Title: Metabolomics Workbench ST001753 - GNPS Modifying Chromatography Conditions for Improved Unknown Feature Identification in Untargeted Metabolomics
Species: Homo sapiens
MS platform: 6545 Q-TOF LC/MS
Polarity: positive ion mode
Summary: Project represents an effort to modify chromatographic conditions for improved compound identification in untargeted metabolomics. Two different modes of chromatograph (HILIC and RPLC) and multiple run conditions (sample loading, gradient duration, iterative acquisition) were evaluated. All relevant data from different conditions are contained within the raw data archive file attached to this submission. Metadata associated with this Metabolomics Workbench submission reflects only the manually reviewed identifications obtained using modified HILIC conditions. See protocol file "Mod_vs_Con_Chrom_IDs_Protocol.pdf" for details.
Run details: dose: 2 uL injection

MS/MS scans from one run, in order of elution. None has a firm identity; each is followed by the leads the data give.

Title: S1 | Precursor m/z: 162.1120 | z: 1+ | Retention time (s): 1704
- [43.0183,594] "C2H3O+ loss of C5H13NO2"
- [55.0561,105]
- [57.0347,149]
- [60.0816,999] "C3H10N+ loss of C4H6O3"
- [85.0292,705] "C4H5O2+ loss of C3H11NO"
- [94.0378,128]
- [102.0896,290]
- [103.0391,738] "C4H7O3+ loss of C3H9N"
- [107.0403,28]
- [162.1087,360]
Annotation: Tentative composition C7H16NO3+. A better scan would help confirm this.

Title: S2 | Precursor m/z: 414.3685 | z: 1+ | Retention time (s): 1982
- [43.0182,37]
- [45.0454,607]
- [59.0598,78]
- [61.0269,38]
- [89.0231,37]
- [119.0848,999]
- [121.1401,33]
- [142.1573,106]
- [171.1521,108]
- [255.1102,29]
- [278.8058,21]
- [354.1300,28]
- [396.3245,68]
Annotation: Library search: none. Tentative formulas, best first: C23H48N3O3+ (52% of fragment height). The first would be C23H47N3O3 as [M+H]+. Assuming C23H48N3O3+: assigned ions: 119.0848 C9H11+, 59.0598 C2H7N2+.

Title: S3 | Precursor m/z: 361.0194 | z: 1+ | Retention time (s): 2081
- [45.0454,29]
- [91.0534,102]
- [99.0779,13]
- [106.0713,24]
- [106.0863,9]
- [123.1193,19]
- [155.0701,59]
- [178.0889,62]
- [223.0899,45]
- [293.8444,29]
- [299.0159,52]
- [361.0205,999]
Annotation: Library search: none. Formula: undetermined. Fragments with one fitting formula: 155.0701 C8H11O3+, 106.0863 C4H12NO2+, 91.0534 C7H7+.

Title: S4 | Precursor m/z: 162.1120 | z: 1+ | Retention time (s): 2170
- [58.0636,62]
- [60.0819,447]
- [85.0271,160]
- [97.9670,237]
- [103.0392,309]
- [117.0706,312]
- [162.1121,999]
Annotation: Ion formula C7H16NO3+; adduct and structure open.

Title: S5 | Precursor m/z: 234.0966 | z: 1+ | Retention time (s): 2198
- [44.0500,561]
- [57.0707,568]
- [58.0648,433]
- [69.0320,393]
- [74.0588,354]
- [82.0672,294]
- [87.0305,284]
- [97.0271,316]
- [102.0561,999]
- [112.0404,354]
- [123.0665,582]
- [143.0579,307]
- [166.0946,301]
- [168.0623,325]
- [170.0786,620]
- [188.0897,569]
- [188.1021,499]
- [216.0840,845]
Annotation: Tentative composition C9H16NO6+.

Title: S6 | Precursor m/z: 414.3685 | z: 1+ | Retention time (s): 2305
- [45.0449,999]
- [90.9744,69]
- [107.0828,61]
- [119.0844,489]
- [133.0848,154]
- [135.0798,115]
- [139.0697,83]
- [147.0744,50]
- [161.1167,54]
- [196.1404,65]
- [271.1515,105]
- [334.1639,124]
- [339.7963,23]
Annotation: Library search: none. Tentative formulas, best first: C23H48N3O3+ (53% of fragment height). The first would be C23H47N3O3 as [M+H]+. Assuming C23H48N3O3+: fragments: 161.1167 C8H17O3+, 135.0798 C9H11O+, 119.0844 C9H11+.

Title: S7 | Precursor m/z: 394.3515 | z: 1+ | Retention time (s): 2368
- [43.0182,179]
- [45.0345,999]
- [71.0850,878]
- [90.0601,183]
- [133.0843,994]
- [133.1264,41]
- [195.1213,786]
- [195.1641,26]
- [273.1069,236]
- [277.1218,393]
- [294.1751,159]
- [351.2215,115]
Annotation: C21H48NO5+; most likely C21H44O5 as [M+NH4]+. No structure assigned.

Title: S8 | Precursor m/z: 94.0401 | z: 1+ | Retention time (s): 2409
- [40.0192,500]
- [42.0339,94]
- [43.0296,33]
- [52.0181,245] "C3H2N+ loss of CH2N2"
- [67.0299,999] "C3H3N2+ loss of HCN"
- [77.0121,39]
- [94.0410,765]
Annotation: Tentative composition C4H4N3+. The call may need more than this one scan.
Candidates for C4H3N3 [M+H]+, with the chance of each: 1H-imidazole-5-carbonitrile, N#Cc1cnc[nH]1 0.06; 2-(aminomethylidene)propanedinitrile, N#CC(C#N)=CN 0.05; none of these 0.89

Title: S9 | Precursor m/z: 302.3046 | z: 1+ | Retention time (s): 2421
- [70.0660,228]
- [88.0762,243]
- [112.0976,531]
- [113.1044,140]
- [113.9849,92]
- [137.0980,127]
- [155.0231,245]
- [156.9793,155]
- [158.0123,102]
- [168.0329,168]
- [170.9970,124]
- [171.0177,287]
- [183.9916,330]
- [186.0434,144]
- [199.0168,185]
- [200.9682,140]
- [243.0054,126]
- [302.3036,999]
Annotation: Tentative composition C18H40NO2+. Some main peaks are unassigned, so the spectrum may be mixed.

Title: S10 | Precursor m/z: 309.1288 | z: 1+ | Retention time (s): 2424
- [71.0833,165]
- [77.0378,286] "C6H5+"
- [97.0284,999] "C5H5O2+"
- [101.0686,393]
- [123.0550,210] "C6H7N2O+ loss of C5H14O7"
- [130.0468,548]
- [136.0382,245] "C7H6NO2+ loss of C4H15NO6"
- [138.0982,321]
- [147.0750,527]
- [148.0745,190] "C9H10NO+ loss of C2H11NO7"
- [176.0654,319]
- [180.0587,370]
- [191.0804,292] "C10H11N2O2+ loss of CH10O6"
- [208.0584,579]
- [225.0866,567] "C10H13N2O4+ loss of CH8O4"
- [237.0833,302]
- [256.0817,303] "C11H14NO6+ loss of 2 H2O + NH3"
- [273.1041,542]
Annotation: Tentative composition C11H21N2O8+.

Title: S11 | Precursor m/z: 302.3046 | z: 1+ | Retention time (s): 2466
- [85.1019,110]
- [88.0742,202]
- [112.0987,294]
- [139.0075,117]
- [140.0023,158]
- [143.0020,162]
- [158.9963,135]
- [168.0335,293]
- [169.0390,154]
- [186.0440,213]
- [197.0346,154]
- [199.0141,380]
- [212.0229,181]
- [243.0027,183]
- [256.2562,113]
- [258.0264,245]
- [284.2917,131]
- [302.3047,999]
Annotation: Tentative composition C18H40NO2+. Some main peaks are unassigned, so the spectrum may be mixed.

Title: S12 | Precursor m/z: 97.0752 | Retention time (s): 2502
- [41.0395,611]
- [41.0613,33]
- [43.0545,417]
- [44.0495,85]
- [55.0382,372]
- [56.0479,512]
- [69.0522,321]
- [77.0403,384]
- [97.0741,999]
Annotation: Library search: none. Formula: undetermined. Fragments with one fitting formula: 44.0495 C2H6N+, 43.0545 C3H7+.

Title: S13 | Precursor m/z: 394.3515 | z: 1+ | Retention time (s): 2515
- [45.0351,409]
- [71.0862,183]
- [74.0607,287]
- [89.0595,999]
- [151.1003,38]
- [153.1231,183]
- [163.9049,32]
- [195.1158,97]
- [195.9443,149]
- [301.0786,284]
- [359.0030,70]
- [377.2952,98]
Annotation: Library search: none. Formula: undetermined. Fragments with one fitting formula: 89.0595 C4H9O2+, 74.0607 C3H8NO+, 71.0862 C5H11+.

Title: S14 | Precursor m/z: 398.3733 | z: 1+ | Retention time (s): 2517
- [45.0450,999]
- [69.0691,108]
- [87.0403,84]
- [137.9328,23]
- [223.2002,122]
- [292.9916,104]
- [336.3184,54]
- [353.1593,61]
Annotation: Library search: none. Tentative formulas, best first: C23H48N3O2+ (43% of fragment height). Fragments with one fitting formula: 69.0691 C5H9+.

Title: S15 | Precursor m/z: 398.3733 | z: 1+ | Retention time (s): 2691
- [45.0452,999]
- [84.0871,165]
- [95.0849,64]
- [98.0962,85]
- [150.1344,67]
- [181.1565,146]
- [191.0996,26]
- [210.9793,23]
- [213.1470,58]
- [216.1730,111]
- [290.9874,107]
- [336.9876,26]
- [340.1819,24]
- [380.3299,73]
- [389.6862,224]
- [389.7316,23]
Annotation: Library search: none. Tentative formulas, best first: C23H48N3O2+ (49% of fragment height). Fragments with one fitting formula: 98.0962 C6H12N+, 95.0849 C7H11+.

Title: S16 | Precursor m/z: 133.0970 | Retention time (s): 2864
- [45.0341,314] "C2H5O+ loss of C3H8N2O"
- [70.0650,999] "C4H8N+ loss of CH5NO2"
- [87.1005,37]
- [91.0534,60]
- [103.0519,171]
- [103.9533,43]
Annotation: C5H13N2O2+; most likely C5H12N2O2 as [M+H]+. No structure assigned.
Candidates for C5H12N2O2 [M+H]+, with the chance of each: Ornithine, NCCCC(N)C(=O)O 0.16; 2-(2-aminoethylamino)propanoic acid, CC(NCCN)C(=O)O 0.14; 2-(1-aminoethylamino)propanoic acid, CC(N)NC(C)C(=O)O 0.09; none of these 0.61

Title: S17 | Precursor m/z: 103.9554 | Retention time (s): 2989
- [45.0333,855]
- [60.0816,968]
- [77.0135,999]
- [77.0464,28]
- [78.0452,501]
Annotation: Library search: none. Formula: undetermined.

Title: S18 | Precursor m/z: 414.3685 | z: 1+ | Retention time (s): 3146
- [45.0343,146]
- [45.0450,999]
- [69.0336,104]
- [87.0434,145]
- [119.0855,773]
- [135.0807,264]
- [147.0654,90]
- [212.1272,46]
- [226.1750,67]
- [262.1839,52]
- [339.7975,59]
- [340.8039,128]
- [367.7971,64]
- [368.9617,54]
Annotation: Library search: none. Tentative formulas, best first: C23H48N3O3+ (66% of fragment height). The first would be C23H47N3O3 as [M+H]+. Assuming C23H48N3O3+: main product ions: 212.1272 C11H18NO3+, 135.0807 C9H11O+, 119.0855 C9H11+, 87.0434 C4H7O2+, 69.0336 C4H5O+, 45.0343 C2H5O+.

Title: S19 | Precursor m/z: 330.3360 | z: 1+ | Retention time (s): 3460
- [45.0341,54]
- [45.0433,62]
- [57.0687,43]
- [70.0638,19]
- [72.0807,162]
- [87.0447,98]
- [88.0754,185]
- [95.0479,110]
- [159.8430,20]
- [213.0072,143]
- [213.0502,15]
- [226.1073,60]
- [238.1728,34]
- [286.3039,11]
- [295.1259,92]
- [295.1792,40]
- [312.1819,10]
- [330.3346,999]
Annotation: Tentative composition C20H44NO2+.

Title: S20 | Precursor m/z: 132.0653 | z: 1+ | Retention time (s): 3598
- [42.0345,563] "C2H4N+ loss of C3H6O3"
- [45.0344,999] "C2H5O+ loss of C3H5NO2"
- [56.0493,388] "C3H6N+ loss of C2H4O3"
- [60.0448,132] "C2H6NO+ loss of C3H4O2"
- [62.9294,543]
- [70.0649,71] "C4H8N+ loss of CH2O3"
- [73.0524,30]
- [74.0604,574] "C3H8NO+ loss of C2H2O2"
- [86.0605,115] "C4H8NO+ loss of CH2O2"
- [103.9544,49]
- [105.0701,26]
Annotation: C5H10NO3+; most likely C5H9NO3 as [M+H]+. No structure assigned.

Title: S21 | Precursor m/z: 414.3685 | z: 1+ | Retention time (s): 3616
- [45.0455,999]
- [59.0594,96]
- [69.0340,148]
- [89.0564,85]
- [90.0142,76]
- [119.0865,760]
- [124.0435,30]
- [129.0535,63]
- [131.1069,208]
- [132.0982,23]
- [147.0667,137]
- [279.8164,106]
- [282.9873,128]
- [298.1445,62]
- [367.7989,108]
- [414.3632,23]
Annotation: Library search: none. Formula: undetermined. Fragments with one fitting formula: 131.1069 C7H15O2+, 69.0340 C4H5O+, 59.0594 C2H7N2+.

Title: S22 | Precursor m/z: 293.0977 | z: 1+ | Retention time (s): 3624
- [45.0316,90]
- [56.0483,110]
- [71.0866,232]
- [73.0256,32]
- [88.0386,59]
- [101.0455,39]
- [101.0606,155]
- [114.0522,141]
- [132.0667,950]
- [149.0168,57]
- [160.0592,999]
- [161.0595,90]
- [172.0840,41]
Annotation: Tentative composition C10H17N2O8+. The call may need more than this one scan.

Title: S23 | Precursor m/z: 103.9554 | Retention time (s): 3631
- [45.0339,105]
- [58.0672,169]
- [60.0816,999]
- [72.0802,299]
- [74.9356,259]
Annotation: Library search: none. Formula: undetermined.

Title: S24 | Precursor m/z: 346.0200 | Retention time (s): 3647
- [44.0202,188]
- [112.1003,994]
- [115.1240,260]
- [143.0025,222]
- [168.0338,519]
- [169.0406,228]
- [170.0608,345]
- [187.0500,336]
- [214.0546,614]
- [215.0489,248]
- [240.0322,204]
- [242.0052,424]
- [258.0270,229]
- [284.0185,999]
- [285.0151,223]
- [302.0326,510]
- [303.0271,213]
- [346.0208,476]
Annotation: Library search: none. Formula: undetermined.

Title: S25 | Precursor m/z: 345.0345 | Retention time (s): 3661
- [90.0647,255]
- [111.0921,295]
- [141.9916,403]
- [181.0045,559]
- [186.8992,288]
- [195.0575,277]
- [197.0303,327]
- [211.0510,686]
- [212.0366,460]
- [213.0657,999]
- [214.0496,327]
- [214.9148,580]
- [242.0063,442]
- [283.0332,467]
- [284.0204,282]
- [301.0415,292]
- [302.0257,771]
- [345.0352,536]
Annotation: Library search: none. Formula: undetermined. Fragments with one fitting formula: 111.0921 C6H11N2+.
